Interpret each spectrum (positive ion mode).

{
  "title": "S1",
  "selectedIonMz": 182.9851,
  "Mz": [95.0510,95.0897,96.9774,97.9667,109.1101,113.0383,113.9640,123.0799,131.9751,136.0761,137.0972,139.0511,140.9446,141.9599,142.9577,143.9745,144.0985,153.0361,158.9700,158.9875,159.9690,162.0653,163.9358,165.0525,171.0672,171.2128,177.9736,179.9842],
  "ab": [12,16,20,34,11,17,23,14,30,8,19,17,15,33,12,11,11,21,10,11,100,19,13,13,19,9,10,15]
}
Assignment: Likely inorganic or metal-containing ion. This scan alone may not settle the call. Retention time: 107 s.

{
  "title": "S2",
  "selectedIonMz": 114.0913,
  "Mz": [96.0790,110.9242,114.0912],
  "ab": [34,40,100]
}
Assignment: Tentative composition C6H12NO+. This scan alone may not settle the call. Retention time: 117 s.

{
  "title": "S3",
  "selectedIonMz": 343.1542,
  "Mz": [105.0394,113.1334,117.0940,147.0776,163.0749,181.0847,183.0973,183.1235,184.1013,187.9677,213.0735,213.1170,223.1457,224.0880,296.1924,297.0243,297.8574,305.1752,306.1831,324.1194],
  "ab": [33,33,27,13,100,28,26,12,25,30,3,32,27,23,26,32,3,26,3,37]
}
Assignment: Tentative composition C20H23O5+. This scan alone may not settle the call. Much of the strong signal is not assigned to this ion. Retention time: 86 s.

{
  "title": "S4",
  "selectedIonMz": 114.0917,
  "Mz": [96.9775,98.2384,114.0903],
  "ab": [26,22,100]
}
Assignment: Composition C6H12NO+; not identified further. This scan alone may not settle the call. Retention time: 111 s.

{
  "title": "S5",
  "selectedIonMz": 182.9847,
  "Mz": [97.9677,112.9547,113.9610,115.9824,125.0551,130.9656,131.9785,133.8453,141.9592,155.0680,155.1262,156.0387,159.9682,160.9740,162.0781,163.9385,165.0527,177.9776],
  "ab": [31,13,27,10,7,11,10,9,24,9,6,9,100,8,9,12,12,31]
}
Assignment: Likely inorganic or metal-containing ion. Retention time: 71 s.

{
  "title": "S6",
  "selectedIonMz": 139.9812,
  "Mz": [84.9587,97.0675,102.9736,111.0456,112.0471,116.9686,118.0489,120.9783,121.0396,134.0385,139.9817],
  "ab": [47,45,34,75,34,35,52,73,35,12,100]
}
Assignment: Likely inorganic or metal-containing ion. This scan alone may not settle the call. Retention time: 87 s.

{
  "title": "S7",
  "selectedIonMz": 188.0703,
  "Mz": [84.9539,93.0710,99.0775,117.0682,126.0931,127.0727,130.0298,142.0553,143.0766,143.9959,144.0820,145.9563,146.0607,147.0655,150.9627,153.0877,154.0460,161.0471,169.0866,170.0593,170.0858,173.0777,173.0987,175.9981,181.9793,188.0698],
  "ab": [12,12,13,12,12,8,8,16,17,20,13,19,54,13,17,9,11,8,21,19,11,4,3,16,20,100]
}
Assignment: Tentative composition C11H10NO2+. Much of the strong signal is not assigned to this ion. Retention time: 66 s.

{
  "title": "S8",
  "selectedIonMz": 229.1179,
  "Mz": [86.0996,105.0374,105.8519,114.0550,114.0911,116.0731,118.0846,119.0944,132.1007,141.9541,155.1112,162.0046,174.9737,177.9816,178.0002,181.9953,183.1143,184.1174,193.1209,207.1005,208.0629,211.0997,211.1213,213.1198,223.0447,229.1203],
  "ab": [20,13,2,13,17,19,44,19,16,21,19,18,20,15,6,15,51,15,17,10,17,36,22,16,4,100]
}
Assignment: Composition C10H17N2O4+; not identified further. This scan alone may not settle the call. Much of the strong signal is not assigned to this ion. Retention time: 101 s.

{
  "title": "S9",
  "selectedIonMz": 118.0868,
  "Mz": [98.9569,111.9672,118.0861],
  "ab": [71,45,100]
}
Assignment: Tentative composition C5H12NO2+. This scan alone may not settle the call. Retention time: 73 s.

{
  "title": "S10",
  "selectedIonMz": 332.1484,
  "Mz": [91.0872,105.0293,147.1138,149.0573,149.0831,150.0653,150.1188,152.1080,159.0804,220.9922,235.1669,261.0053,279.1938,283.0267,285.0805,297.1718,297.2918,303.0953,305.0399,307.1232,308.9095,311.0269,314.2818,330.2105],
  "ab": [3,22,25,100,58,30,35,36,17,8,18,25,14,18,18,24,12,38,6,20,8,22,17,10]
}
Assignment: Tentative composition C18H22NO5+. This scan alone may not settle the call. Much of the strong signal is not assigned to this ion. Retention time: 93 s.

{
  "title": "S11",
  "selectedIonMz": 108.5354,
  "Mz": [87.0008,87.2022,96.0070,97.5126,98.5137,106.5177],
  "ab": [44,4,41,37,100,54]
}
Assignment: Likely inorganic or metal-containing ion. This scan alone may not settle the call. Retention time: 94 s.

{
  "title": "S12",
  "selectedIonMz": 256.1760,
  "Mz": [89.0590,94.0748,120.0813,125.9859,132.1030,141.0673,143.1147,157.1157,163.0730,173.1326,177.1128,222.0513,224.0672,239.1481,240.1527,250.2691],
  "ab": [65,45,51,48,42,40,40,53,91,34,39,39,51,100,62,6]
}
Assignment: Composition C10H26NO6+; not identified further. This scan alone may not settle the call. Much of the strong signal is not assigned to this ion. Retention time: 110 s.

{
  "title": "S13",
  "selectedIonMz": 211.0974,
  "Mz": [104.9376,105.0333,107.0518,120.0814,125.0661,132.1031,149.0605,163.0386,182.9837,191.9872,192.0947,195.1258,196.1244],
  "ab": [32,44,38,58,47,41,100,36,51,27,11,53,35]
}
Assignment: Fragments with one fitting formula: 132.1031 C6H14NO2+, 120.0814 C8H10N+. Retention time: 89 s.

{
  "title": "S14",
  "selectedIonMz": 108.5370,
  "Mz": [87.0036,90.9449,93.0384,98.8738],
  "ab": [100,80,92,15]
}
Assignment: Likely inorganic or metal-containing ion. This scan alone may not settle the call. Retention time: 88 s.

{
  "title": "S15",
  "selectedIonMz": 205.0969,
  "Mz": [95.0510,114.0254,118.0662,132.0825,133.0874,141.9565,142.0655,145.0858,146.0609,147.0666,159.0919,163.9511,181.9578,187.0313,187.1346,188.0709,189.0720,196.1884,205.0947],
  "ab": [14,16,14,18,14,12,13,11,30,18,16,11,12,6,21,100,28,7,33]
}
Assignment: Ion C11H13N2O2+, likely [M+H]+ of C11H12N2O2; structure open. Retention time: 94 s.
Peaks:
118.0662 C8H8N+ loss of C3H5NO2
142.0655 C10H8N+ loss of CH5NO2
146.0609 C9H8NO+ loss of C2H5NO
159.0919 C10H11N2+ loss of CH2O2
188.0709 C11H10NO2+ loss of NH3
205.0947 precursor
Structure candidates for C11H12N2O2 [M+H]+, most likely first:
Tryptophan, NC(Cc1c[nH]c2ccccc12)C(=O)O (30%)
other (70%)

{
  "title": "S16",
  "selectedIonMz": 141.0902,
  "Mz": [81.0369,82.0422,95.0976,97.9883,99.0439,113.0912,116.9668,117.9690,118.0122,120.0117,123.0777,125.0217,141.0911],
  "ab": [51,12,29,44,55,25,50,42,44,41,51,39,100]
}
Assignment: Composition C8H13O2+; not identified further. This scan alone may not settle the call. Retention time: 112 s.

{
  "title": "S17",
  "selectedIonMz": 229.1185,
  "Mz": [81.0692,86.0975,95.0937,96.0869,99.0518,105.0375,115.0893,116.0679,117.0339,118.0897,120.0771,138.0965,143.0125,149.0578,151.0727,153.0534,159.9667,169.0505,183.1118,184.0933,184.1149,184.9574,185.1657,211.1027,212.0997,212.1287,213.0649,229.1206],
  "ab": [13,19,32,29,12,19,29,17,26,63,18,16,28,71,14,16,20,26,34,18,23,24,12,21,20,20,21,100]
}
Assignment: Neutral losses: CH2O2 to 183.1118, C6H6 to 151.0727. Fragments with one fitting formula: 86.0975 C5H12N+. Retention time: 71 s.

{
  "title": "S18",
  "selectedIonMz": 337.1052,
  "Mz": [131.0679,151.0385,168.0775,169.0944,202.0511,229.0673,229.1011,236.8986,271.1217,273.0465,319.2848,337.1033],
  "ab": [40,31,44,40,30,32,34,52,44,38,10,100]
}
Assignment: Composition C18H18NaO5+; not identified further. Another ion of the same compound would help confirm this. Much of the strong signal is not assigned to this ion. Retention time: 91 s.

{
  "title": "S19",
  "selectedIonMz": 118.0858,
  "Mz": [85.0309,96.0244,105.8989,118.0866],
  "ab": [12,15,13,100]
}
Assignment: Tentative composition C5H12NO2+. This scan alone may not settle the call. Retention time: 106 s.

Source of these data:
Source: Homo sapiens
Mass spectrometer: maXis
Study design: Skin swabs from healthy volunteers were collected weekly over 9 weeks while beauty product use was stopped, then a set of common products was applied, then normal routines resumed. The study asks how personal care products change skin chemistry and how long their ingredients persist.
Method: C18 positive ESI, maXis Q-TOF
Material: skin swab, Face
Clinical group: healthy
Time: week 9
Treatment: personal products resumed
Study: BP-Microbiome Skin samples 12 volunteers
